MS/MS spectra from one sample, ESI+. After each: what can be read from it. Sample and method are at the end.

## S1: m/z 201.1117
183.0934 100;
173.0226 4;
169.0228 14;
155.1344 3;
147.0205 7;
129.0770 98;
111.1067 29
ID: Ion formula probably C10H17O4+. This scan alone may not settle the call. Some main peaks are unassigned, so the spectrum may be mixed. It comes off at 21 s.

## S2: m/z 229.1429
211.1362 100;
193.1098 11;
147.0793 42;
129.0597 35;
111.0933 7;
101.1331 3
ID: Likely formula C12H20O4 ([M+H]+, ion C12H21O4+). It comes off at 22 s.

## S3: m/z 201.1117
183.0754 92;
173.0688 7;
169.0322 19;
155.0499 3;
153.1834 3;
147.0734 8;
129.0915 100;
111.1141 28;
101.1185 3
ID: Ion formula probably C10H17O4+. This scan alone may not settle the call. Some main peaks are unassigned, so the spectrum may be mixed. It comes off at 23 s.

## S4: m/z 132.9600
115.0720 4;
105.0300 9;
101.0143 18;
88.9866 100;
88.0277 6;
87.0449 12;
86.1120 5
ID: Likely inorganic or metal-containing ion. This scan alone may not settle the call. It comes off at 23 s.

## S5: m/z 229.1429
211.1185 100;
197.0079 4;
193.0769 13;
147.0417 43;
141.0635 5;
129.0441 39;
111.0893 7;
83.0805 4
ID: Ion formula probably C12H21O4+. This scan alone may not settle the call. Some main peaks are unassigned, so the spectrum may be mixed. It comes off at 23 s.

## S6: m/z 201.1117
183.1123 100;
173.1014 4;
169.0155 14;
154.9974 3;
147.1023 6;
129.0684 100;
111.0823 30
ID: Ion formula probably C10H17O4+. This scan alone may not settle the call. Some main peaks are unassigned, so the spectrum may be mixed. It comes off at 24 s.

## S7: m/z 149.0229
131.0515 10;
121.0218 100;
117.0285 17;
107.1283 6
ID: Ion formula probably C8H5O3+. This scan alone may not settle the call. Some main peaks are unassigned, so the spectrum may be mixed. It comes off at 24 s.

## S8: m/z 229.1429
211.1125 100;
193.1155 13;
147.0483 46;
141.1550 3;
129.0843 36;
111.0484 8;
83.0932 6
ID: Ion formula probably C12H21O4+. This scan alone may not settle the call. Some main peaks are unassigned, so the spectrum may be mixed. It comes off at 24 s.

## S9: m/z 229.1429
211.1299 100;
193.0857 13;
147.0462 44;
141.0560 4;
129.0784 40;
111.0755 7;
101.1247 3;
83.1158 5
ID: Ion formula probably C12H21O4+. This scan alone may not settle the call. It comes off at 26 s.

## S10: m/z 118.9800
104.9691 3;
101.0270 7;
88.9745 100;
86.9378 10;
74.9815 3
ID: Likely inorganic or metal-containing ion. It comes off at 26 s.

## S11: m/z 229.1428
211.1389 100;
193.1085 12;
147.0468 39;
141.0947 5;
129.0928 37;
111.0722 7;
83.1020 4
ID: Ion formula probably C12H21O4+. This scan alone may not settle the call. Some main peaks are unassigned, so the spectrum may be mixed. It comes off at 27 s.

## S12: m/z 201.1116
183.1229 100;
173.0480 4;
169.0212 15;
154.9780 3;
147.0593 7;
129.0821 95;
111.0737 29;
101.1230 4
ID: Ion formula probably C10H17O4+. This scan alone may not settle the call. Some main peaks are unassigned, so the spectrum may be mixed. It comes off at 27 s.

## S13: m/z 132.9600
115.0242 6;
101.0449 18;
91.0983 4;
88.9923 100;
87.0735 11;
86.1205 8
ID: Likely inorganic or metal-containing ion. This scan alone may not settle the call. It comes off at 28 s.

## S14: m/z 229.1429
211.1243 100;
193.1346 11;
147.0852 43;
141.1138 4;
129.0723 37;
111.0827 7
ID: Composition C12H21O4+; not identified further. This scan alone may not settle the call. Some main peaks are unassigned, so the spectrum may be mixed. It comes off at 28 s.

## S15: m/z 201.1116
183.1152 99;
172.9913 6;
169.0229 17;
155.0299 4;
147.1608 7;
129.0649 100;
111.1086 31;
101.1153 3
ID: Ion formula probably C10H17O4+. This scan alone may not settle the call. Some main peaks are unassigned, so the spectrum may be mixed. It comes off at 28 s.

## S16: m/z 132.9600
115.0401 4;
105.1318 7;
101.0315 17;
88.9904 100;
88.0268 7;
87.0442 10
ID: Likely inorganic or metal-containing ion. This scan alone may not settle the call. It comes off at 29 s.

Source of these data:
Species: Homo sapiens
Instrument: LTQ Orbitrap Velos (Thermo Scientific)
Sample metadata: material: maternal plasma
Dataset: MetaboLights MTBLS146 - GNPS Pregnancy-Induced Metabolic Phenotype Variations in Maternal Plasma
